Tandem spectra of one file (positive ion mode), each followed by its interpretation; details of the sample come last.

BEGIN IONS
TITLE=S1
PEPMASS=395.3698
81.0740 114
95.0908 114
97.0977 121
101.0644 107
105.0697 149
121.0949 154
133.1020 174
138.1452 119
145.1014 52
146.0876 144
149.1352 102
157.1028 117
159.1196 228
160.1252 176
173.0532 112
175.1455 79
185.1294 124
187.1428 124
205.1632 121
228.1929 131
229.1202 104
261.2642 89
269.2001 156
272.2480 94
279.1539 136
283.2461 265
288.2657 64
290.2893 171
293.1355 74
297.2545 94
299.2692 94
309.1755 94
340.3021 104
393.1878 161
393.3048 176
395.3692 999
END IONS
Best ion formula, uncertain: C29H47+. This scan alone may not settle the call. Much of the strong signal is not assigned to this ion. RT 498 s.

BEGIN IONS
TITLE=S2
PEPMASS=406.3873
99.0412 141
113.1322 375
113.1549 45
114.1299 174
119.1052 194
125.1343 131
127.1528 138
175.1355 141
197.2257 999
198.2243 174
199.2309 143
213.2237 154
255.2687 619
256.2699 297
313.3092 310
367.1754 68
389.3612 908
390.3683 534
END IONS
The ion is C23H52NO4+. This scan alone may not settle the call. RT 491 s.

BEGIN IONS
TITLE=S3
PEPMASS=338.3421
85.1004 11 C6H13+
91.0524 12
93.0686 19 C7H9+
95.0849 21 C7H11+
97.0647 13 C6H9O+
97.1021 38 C7H13+
100.0760 15 C5H10NO+
100.1115 12 C6H14N+
109.0971 31
111.0838 14
111.1174 14 C8H15+
123.1181 47
125.0934 14
135.1167 33 C10H15+
164.1489 12
167.1855 22
169.0355 15
170.1562 14
181.1535 13
191.1797 14
193.1834 17
205.1978 18
212.1996 27 C13H26NO+ (loss of C9H18)
221.2287 13
226.2245 11
251.2138 12
254.2418 15
279.2699 31 C19H35O+ (loss of C3H9N)
280.0825 13
296.3363 14
303.3065 40 C22H39+ (loss of H2O + NH3)
304.3035 19
319.2809 12
321.3141 160 C22H41O+ (loss of NH3)
322.3196 64
338.3427 999 C22H44NO+ precursor
END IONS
Ion C22H44NO+, likely [M+H]+ of C22H43NO; structure open. RT 497 s.

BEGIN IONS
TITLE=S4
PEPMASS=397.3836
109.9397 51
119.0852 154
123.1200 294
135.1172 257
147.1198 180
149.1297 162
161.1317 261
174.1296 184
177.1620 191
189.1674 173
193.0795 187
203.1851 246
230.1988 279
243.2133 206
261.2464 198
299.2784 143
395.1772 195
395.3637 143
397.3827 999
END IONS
Best ion formula, uncertain: C29H49+. Much of the strong signal is not assigned to this ion. RT 491 s.

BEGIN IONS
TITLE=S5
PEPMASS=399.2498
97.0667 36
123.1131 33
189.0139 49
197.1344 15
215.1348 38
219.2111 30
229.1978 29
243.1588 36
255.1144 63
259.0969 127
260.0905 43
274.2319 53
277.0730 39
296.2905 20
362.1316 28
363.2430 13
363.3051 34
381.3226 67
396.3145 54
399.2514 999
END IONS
Best ion formula, uncertain: C23H36NaO4+. This scan alone may not settle the call. RT 484 s.

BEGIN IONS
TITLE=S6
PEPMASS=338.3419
81.0717 20
84.0909 10
95.0864 35 C7H11+
97.1009 14 C7H13+
100.0749 13 C5H10NO+
107.0883 15
109.1023 16 C8H13+
111.1189 23
114.0896 9
125.0918 11
125.1314 11 C9H17+
128.1053 26
141.1297 11
141.1679 9
149.1366 11
170.1581 16
177.1656 18
184.1670 20
195.0768 9
198.1842 19 C12H24NO+ (loss of C10H20)
207.2099 10 C15H27+ (loss of C7H17NO)
209.1899 10 C14H25O+ (loss of C8H19N)
226.2171 23 C14H28NO+ (loss of C8H16)
233.2302 15
237.2211 10 C16H29O+ (loss of C6H15N)
240.2293 19
253.2590 11
254.2495 11 C16H32NO+ (loss of C6H12)
268.2623 24 C17H34NO+ (loss of C5H10)
296.2923 9 C19H38NO+ (loss of C3H6)
297.3432 10
303.3052 47 C22H39+ (loss of H2O + NH3)
304.3078 9
321.3134 123 C22H41O+ (loss of NH3)
322.3171 24
338.3415 999 C22H44NO+ precursor
END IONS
Tentatively the lipid FA 22:1 amide (C22H43NO, [M+H]+). RT 498 s.

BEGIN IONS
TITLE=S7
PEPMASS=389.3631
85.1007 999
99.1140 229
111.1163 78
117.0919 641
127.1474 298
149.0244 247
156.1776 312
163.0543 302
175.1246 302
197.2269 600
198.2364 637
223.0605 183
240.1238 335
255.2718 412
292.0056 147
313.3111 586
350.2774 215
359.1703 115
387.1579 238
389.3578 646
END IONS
Small ions: 127.1474 C9H19+, 117.0919 C6H13O2+, 111.1163 C8H15+, 85.1007 C6H13+. RT 490 s.

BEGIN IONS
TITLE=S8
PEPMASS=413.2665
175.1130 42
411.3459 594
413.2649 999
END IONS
The ion is C24H38NaO4+. This scan alone may not settle the call. RT 494 s.

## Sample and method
Source: Homo sapiens
Acquired on: maXis
Preparation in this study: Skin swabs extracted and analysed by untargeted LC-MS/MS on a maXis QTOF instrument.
Clinical group: healthy
Material: skin swab
Title: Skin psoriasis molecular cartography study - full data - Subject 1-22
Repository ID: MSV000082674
